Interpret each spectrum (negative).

MsmsSpectrum(title=1, precursor_mz=656.5854, charge="1-", collision_energy=25, msms=[(89.024, 36, "C3H5O3-"), (116.995, 5), (233.180, 5), (267.232, 5, "C17H31O2-"), (301.205, 9), (301.239, 11, "C17H33O4-"), (320.358, 5), (354.338, 6, "C22H44NO2-"), (366.338, 6, "C23H44NO2-"), (368.434, 6), (415.239, 6), (592.677, 6), (610.579, 100, "C38H76NO4- (CH2O2 lost)")])
Result: The ion is C39H78NO6-. This scan alone may not settle the call. Estimated probability 0.96. tR 11.6 min.

MsmsSpectrum(title=2, precursor_mz=582.5116, charge="1-", collision_energy=25, msms=[(85.000, 14), (163.153, 18), (301.202, 20, "C16H29O5-"), (340.404, 17), (536.503, 100, "C34H66NO3- (CH2O2 lost)")])
Result: Ion formula probably C35H68NO5-. Estimated probability 0.77. tR 11.6 min.

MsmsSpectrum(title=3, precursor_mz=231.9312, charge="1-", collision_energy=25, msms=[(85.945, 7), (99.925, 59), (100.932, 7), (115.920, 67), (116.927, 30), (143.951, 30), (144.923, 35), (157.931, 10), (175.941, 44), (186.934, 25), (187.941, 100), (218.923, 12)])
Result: Reads as inorganic or metal-containing ion. Estimated probability 0.80. tR 11.6 min.

MsmsSpectrum(title=4, precursor_mz=846.5634, charge="1-", collision_energy=25, msms=[(168.043, 5), (281.248, 37, "C18H33O2-"), (283.265, 11), (295.264, 39, "C19H35O2-"), (297.279, 11, "C19H37O2-"), (303.233, 11, "C20H31O2-"), (331.264, 100, "C22H35O2-"), (446.307, 5, "C30H40NO2-"), (464.313, 13), (778.577, 58, "C45H81NO7P- (CHNaO2 lost)"), (784.643, 4), (785.641, 6), (786.628, 83), (814.427, 8)])
Result: Ion formula probably C46H82NNaO9P-. This ion alone may not settle the call. Estimated probability 0.54. The spectrum may be mixed. tR 11.6 min.

MsmsSpectrum(title=5, precursor_mz=850.5600, charge="1-", collision_energy=25, msms=[(168.042, 10, "C4H11NO4P-"), (255.233, 77, "C16H31O2-"), (283.241, 28), (301.206, 6), (301.244, 6), (303.234, 5, "C20H31O2-"), (327.233, 100, "C22H31O2-"), (331.265, 11, "C22H35O2-"), (332.267, 9), (333.272, 7), (480.308, 18, "C23H47NO7P-"), (782.598, 20), (790.520, 79), (790.658, 27)])
Result: Probably PC 38:6, C46H80NO8P, as [M+HCOO]-. This scan alone may not settle the call. Estimated probability 0.87. tR 11.6 min.

MsmsSpectrum(title=6, precursor_mz=875.6870, charge="1-", collision_energy=25, msms=[(168.043, 11, "C4H11NO4P-"), (807.598, 4), (815.665, 100, "C46H92N2O7P- (C2H4O2 lost)")])
Result: Probably SM 42:1;O3, C47H95N2O7P, as [M+HCOO]-. Estimated probability 0.84. tR 11.7 min.

MsmsSpectrum(title=7, precursor_mz=792.6151, charge="1-", collision_energy=25, msms=[(255.233, 100, "C16H31O2-"), (283.266, 13), (284.269, 3), (301.206, 3), (328.236, 4), (329.248, 11, "C22H33O2-"), (494.361, 7, "C25H53NO6P-"), (732.592, 73, "C41H83NO7P- (C2H4O2 lost)")])
Result: A weak lead: PC O-34:0, C42H86NO7P, [M+HCOO]-. Estimated probability 0.67. tR 11.7 min.

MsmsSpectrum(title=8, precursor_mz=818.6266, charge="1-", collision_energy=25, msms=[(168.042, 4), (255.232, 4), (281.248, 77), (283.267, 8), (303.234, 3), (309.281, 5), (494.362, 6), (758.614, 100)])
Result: The ion is C45H89NO9P-. tR 11.7 min.

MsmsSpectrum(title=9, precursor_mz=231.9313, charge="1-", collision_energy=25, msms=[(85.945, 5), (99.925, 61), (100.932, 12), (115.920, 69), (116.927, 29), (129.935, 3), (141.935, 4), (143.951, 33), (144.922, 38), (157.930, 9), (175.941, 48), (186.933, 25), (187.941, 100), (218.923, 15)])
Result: Reads as inorganic or metal-containing ion. Estimated probability 0.80. tR 11.7 min.

MsmsSpectrum(title=10, precursor_mz=868.6445, charge="1-", collision_energy=25, msms=[(259.243, 5, "C19H31-"), (303.233, 100, "C20H31O2-"), (504.379, 4), (522.393, 11, "C27H57NO6P-"), (808.622, 71, "C47H87NO7P- (C2H4O2 lost)")])
Result: Probably PC O-40:4, C48H90NO7P, as [M+HCOO]-. Estimated probability 0.72. tR 11.7 min.

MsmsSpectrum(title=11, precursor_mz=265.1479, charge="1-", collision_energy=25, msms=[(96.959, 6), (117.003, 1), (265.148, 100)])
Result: Reads as inorganic or metal-containing ion. This scan alone may not settle the call. Estimated probability 0.78. tR 11.8 min.

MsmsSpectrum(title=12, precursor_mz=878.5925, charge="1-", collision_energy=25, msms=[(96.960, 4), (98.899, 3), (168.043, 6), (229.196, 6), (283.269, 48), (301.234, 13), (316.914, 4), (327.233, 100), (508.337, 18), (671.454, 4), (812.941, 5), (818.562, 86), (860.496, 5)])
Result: The ion is C49H85NO10P-. This scan alone may not settle the call. Some main peaks are unassigned, so the spectrum may be mixed. tR 11.8 min.

MsmsSpectrum(title=13, precursor_mz=804.5916, charge="1-", collision_energy=25, msms=[(255.233, 14, "C16H31O2-"), (259.244, 8, "C19H31-"), (281.248, 34, "C18H33O2-"), (283.242, 9, "C21H31-"), (303.233, 100, "C20H31O2-"), (327.233, 23, "C22H31O2-"), (329.248, 67, "C22H33O2-"), (357.280, 51, "C24H37O2-"), (464.314, 8, "C23H47NO6P-"), (492.346, 11, "C25H51NO6P-"), (494.361, 7, "C25H53NO6P-"), (518.361, 15, "C27H53NO6P-"), (744.552, 26), (804.593, 90, "C47H83NO7P- (precursor)")])
Result: Likely formula C47H84NO7P ([M-H]-, ion C47H83NO7P-). Class: Glycerophospholipids. Estimated probability 0.74. tR 11.8 min.

MsmsSpectrum(title=14, precursor_mz=860.6395, charge="1-", collision_energy=25, msms=[(168.043, 6, "C4H11NO4P-"), (255.233, 77, "C16H31O2-"), (281.249, 3), (283.265, 8, "C18H35O2-"), (301.217, 4, "C20H29O2-"), (309.280, 21, "C20H37O2-"), (337.311, 44, "C22H41O2-"), (562.388, 3), (798.657, 5), (799.659, 6), (800.633, 100)])
Result: The ion is C47H91NO10P-. Estimated probability 0.97. tR 11.8 min.

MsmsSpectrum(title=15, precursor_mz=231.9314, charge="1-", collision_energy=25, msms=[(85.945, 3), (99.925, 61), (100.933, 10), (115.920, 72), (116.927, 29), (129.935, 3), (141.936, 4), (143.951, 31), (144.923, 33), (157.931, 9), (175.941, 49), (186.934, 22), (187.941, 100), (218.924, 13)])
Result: Reads as inorganic or metal-containing ion. Estimated probability 0.80. tR 11.9 min.

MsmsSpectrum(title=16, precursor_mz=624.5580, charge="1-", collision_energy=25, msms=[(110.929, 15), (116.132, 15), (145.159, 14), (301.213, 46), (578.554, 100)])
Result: The ion is C38H74NO5-. This scan alone may not settle the call. tR 11.9 min.

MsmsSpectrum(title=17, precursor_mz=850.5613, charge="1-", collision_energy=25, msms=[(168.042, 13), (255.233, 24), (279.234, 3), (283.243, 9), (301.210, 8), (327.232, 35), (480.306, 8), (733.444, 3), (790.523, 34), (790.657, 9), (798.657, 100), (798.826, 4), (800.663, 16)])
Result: Ion formula probably C47H81NO10P-. Some main peaks are unassigned, so the spectrum may be mixed. tR 11.9 min.

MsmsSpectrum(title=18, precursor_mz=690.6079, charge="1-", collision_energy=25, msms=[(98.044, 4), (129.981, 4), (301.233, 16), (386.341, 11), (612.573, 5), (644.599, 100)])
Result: Reads as inorganic or metal-containing ion. Estimated probability 0.65. tR 11.9 min.

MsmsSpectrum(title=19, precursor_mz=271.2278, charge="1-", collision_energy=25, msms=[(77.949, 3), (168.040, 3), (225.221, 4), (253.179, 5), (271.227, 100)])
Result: The ion is C16H31O3-. tR 11.9 min.

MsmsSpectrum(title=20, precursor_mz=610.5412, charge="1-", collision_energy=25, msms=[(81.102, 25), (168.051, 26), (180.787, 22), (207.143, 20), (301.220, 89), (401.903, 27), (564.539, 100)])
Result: Ion formula probably C37H72NO5-. Some main peaks are unassigned, so the spectrum may be mixed. tR 12.0 min.

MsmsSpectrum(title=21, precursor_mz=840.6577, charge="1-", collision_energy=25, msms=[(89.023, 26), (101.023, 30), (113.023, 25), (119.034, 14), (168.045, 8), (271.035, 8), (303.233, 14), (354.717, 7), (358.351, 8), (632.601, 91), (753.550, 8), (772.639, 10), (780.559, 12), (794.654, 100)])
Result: The ion is C48H90NO10-. tR 12.0 min.

MsmsSpectrum(title=22, precursor_mz=676.5888, charge="1-", collision_energy=25, msms=[(76.937, 4), (168.048, 6), (301.212, 27), (301.253, 8, "C21H33O-"), (388.358, 5, "C26H46NO-"), (630.584, 100, "C41H76NO3- (CH2O2 lost)")])
Result: Ion formula probably C42H78NO5-. Estimated probability 0.90. tR 12.0 min.

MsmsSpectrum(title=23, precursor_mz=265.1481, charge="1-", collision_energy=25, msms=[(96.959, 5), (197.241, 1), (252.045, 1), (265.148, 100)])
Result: Ion formula probably C12H25O4S-. tR 12.0 min.

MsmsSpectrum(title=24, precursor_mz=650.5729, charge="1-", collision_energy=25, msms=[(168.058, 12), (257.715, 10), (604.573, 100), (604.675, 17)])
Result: Ion formula probably C40H76NO5-. tR 12.0 min.

MsmsSpectrum(title=25, precursor_mz=878.5890, charge="1-", collision_energy=25, msms=[(283.237, 18), (283.264, 53, "C18H35O2-"), (301.220, 31), (327.233, 96, "C22H31O2-"), (353.138, 6, "C14H26O8P-"), (458.080, 6), (508.343, 17, "C32H46NO4-"), (572.564, 6), (633.306, 9), (772.653, 11), (818.562, 100)])
Result: The ion is C49H85NO10P-. Estimated probability 1.00. tR 12.0 min.

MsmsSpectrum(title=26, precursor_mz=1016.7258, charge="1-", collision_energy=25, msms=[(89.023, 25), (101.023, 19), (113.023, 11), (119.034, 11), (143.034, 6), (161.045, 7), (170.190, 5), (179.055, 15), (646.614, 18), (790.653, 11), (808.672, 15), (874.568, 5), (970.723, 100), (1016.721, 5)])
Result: The ion is C55H102NO15-. tR 12.1 min.

MsmsSpectrum(title=27, precursor_mz=925.6638, charge="1-", collision_energy=25, msms=[(112.985, 100, "C2H2NaO4-"), (797.655, 23, "C46H90N2O6P- (C3H5NaO4 lost)")])
Result: Ion formula probably C49H95N2NaO10P-. This ion alone may not settle the call. Estimated probability 0.88. tR 12.1 min.

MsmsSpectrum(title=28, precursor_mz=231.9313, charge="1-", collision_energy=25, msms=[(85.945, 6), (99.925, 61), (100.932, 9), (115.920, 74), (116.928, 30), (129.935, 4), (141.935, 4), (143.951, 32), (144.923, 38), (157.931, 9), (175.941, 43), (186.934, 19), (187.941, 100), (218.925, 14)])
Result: Reads as inorganic or metal-containing ion. Estimated probability 0.80. tR 12.1 min.

MsmsSpectrum(title=29, precursor_mz=797.6514, charge="1-", collision_energy=25, msms=[(78.958, 6), (168.042, 18, "C4H11NO4P-"), (281.250, 1), (301.212, 1), (765.424, 1), (797.654, 100, "C46H90N2O6P- (precursor)")])
Result: Probably SM 41:2;O2, C46H91N2O6P, as [M-H]-. Estimated probability 0.88. tR 12.1 min.

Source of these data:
Sample origin: Mus musculus
MS platform: Thermo Q Exactive Plus Orbitrap
Genotype: wild type
Material: liver
Treatment: 24 h fasting then N-acetylcysteine
Time: 3 h NAC
Method: negative mode, reversed phase C18
Run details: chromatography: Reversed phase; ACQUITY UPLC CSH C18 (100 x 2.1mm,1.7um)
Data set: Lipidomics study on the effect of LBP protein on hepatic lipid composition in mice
